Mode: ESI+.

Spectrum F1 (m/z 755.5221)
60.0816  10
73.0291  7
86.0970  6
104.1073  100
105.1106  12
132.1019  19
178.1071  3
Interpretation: By mass alone: 104.1073 C5H14NO+, 86.0970 C5H12N+, 73.0291 C3H5O2+. Possible markers: 104.1073 (choline). No formula scored well. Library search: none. RT 19.5 min.

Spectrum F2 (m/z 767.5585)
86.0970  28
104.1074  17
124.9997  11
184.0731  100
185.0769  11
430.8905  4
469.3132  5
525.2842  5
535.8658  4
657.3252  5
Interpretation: By mass alone: 104.1074 C5H14NO+, 86.0970 C5H12N+. Possible markers: 104.1074 (choline). No formula scored well. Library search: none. RT 19.5 min.

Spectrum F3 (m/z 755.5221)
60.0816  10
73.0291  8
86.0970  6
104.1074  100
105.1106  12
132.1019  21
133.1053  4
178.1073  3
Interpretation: By mass alone: 104.1074 C5H14NO+, 86.0970 C5H12N+, 73.0291 C3H5O2+. Possible markers: 104.1074 (choline). No formula scored well. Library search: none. RT 19.5 min.

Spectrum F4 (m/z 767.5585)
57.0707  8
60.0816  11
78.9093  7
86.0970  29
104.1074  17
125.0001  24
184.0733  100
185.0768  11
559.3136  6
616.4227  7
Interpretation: By mass alone: 104.1074 C5H14NO+, 86.0970 C5H12N+. Possible markers: 104.1074 (choline). No formula scored well. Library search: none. RT 19.5 min.

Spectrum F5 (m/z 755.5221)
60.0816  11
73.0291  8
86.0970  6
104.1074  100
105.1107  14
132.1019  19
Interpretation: By mass alone: 104.1074 C5H14NO+, 86.0970 C5H12N+, 73.0291 C3H5O2+. Possible markers: 104.1074 (choline). No formula scored well. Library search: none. RT 19.6 min.

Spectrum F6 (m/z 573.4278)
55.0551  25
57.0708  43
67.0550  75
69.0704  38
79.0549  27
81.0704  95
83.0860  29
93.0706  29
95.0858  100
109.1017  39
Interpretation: Ranked ion formulas (unconfirmed): C32H62O6P+ (score 0.61, explains 73%). If right, neutral C32H61O6P, [M+H]+. If C32H62O6P+: peaks explained: 95.0858 C7H11+, 81.0704 C6H9+, 67.0550 C5H7+, 57.0708 C4H9+. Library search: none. RT 19.6 min.

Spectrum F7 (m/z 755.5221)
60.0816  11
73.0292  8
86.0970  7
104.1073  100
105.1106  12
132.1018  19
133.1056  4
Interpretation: By mass alone: 104.1073 C5H14NO+, 86.0970 C5H12N+, 73.0292 C3H5O2+. Possible markers: 104.1073 (choline). No formula scored well. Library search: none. RT 19.6 min.

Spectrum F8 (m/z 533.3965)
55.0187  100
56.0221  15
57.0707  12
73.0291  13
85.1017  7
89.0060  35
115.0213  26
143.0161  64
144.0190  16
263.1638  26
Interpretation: By mass alone: 85.1017 C6H13+, 73.0291 C3H5O2+. No formula scored well. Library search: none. RT 19.6 min.

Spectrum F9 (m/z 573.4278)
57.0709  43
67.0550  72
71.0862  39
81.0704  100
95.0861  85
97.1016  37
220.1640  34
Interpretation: Ion C37H58NaO3+, likely [M+Na]+ of C37H58O3; structure open. A better scan would help confirm this. RT 19.9 min.

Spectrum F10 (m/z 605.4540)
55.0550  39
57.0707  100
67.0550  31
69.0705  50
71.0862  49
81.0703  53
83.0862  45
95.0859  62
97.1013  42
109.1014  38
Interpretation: By mass alone: 95.0859 C7H11+, 81.0703 C6H9+, 69.0705 C5H9+. No formula scored well. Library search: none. RT 19.9 min.

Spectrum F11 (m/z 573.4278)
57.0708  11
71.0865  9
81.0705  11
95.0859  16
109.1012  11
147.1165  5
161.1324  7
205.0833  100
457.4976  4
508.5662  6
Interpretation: Peaks explained: 95.0859 C7H11+, 57.0708 C4H9+. Best ion formula, uncertain: C37H58NaO3+. RT 20.0 min.

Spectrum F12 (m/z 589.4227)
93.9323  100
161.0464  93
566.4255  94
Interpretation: Best ion formula, uncertain: C32H62O7P+. A better scan would help confirm this. RT 20.0 min.

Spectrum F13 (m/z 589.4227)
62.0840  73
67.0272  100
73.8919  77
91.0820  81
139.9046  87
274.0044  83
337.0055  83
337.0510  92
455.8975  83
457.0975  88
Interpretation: Best ion formula, uncertain: C32H62O7P+. A better scan would help confirm this. Some main peaks are unassigned, so the spectrum may be mixed. RT 20.1 min.

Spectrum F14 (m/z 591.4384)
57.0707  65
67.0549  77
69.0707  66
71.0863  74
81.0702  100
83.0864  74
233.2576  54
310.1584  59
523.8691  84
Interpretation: Best ion formula, uncertain: C37H60NaO4+. Another ion of the same compound would help confirm this. RT 20.1 min.

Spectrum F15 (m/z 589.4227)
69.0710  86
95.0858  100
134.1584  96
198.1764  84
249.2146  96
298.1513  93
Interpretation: Best ion formula, uncertain: C32H62O7P+. A better scan would help confirm this. RT 20.2 min.

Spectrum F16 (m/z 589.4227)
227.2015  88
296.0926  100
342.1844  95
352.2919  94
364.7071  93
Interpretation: Best ion formula, uncertain: C32H62O7P+. A better scan would help confirm this. RT 20.3 min.

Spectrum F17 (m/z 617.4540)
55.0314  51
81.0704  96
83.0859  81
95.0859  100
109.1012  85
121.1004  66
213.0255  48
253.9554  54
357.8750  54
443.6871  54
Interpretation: Main product ions: 95.0859 C7H11+, 81.0704 C6H9+. Tentatively the lipid PA O-31:2 (C34H65O7P, [M+H]+). RT 20.3 min.

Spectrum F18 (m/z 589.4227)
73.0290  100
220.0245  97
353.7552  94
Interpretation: Best ion formula, uncertain: C32H62O7P+. A better scan would help confirm this. RT 20.4 min.

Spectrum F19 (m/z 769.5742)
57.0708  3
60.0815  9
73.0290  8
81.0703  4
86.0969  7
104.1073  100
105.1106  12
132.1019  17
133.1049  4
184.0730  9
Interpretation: By mass alone: 104.1073 C5H14NO+, 86.0969 C5H12N+, 73.0290 C3H5O2+. Possible markers: 104.1073 (choline). No formula scored well. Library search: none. RT 20.5 min.

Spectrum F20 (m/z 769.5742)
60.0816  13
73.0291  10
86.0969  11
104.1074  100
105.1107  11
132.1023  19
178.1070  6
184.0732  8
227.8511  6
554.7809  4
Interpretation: By mass alone: 132.1023 C6H14NO2+, 104.1074 C5H14NO+, 86.0969 C5H12N+. Possible markers: 104.1074 (choline). No formula scored well. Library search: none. RT 20.6 min.

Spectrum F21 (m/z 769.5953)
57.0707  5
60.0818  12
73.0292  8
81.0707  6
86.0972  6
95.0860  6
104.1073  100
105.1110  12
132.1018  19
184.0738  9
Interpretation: By mass alone: 104.1073 C5H14NO+, 95.0860 C7H11+, 86.0972 C5H12N+. Possible markers: 104.1073 (choline). No formula scored well. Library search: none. RT 20.6 min.

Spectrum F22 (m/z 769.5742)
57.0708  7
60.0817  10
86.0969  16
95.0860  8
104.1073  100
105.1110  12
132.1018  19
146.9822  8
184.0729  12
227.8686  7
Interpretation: By mass alone: 104.1073 C5H14NO+, 95.0860 C7H11+, 86.0969 C5H12N+. Possible markers: 104.1073 (choline). No formula scored well. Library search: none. RT 20.6 min.

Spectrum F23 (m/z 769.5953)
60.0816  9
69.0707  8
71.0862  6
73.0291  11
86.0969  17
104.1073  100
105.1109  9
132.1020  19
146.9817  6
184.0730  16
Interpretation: By mass alone: 132.1020 C6H14NO2+, 104.1073 C5H14NO+, 86.0969 C5H12N+. Possible markers: 104.1073 (choline). No formula scored well. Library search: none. RT 20.6 min.

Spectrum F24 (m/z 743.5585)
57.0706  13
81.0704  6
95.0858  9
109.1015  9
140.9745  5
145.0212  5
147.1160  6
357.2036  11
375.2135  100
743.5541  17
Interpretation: By mass alone: 109.1015 C8H13+, 95.0858 C7H11+, 81.0704 C6H9+. No formula scored well. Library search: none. RT 20.7 min.

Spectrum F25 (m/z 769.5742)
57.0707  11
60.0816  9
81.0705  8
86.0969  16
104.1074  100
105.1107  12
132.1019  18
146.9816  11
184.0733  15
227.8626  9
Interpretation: By mass alone: 104.1074 C5H14NO+, 86.0969 C5H12N+, 81.0705 C6H9+. Possible markers: 104.1074 (choline). No formula scored well. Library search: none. RT 20.7 min.

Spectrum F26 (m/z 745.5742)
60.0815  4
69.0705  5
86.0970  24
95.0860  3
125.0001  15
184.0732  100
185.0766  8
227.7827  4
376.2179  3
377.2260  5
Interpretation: By mass alone: 86.0970 C5H12N+, 69.0705 C5H9+. No formula scored well. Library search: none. RT 20.8 min.

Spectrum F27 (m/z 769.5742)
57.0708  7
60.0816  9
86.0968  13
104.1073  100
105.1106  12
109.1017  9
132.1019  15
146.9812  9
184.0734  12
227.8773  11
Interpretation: By mass alone: 109.1017 C8H13+, 104.1073 C5H14NO+, 86.0968 C5H12N+. Possible markers: 104.1073 (choline). No formula scored well. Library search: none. RT 20.8 min.

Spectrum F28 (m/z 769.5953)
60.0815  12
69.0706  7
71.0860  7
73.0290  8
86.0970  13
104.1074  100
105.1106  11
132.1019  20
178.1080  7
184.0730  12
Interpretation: By mass alone: 104.1074 C5H14NO+, 86.0970 C5H12N+, 73.0290 C3H5O2+. Possible markers: 104.1074 (choline). No formula scored well. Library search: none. RT 20.8 min.

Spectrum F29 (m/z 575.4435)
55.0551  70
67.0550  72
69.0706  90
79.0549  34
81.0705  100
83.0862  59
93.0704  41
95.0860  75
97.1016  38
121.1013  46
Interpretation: By mass alone: 95.0860 C7H11+, 83.0862 C6H11+, 81.0705 C6H9+. No formula scored well. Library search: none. RT 20.8 min.

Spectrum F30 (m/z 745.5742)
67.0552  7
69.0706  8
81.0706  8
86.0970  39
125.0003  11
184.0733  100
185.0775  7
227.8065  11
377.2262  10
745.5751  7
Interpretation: By mass alone: 86.0970 C5H12N+, 81.0706 C6H9+, 69.0706 C5H9+. No formula scored well. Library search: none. RT 20.8 min.

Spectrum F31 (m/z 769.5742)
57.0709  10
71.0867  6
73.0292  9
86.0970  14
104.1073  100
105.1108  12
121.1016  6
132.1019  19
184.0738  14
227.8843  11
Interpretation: By mass alone: 121.1016 C9H13+, 104.1073 C5H14NO+, 86.0970 C5H12N+. Possible markers: 104.1073 (choline). No formula scored well. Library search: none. RT 20.8 min.

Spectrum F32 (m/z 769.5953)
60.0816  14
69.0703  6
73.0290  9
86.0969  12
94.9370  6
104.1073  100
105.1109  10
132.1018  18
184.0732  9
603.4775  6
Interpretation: By mass alone: 104.1073 C5H14NO+, 86.0969 C5H12N+, 73.0290 C3H5O2+. Possible markers: 104.1073 (choline). No formula scored well. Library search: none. RT 20.8 min.

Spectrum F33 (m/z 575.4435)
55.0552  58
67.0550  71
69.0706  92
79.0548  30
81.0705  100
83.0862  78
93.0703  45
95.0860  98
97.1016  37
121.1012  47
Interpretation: By mass alone: 95.0860 C7H11+, 81.0705 C6H9+, 69.0706 C5H9+. No formula scored well. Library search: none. RT 20.9 min.

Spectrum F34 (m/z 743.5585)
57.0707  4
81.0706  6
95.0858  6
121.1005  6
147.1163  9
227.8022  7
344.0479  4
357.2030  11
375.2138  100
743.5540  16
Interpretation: By mass alone: 95.0858 C7H11+, 81.0706 C6H9+. No formula scored well. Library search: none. RT 20.9 min.

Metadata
Sample origin: Homo sapiens
MS platform: Q Exactive Plus
This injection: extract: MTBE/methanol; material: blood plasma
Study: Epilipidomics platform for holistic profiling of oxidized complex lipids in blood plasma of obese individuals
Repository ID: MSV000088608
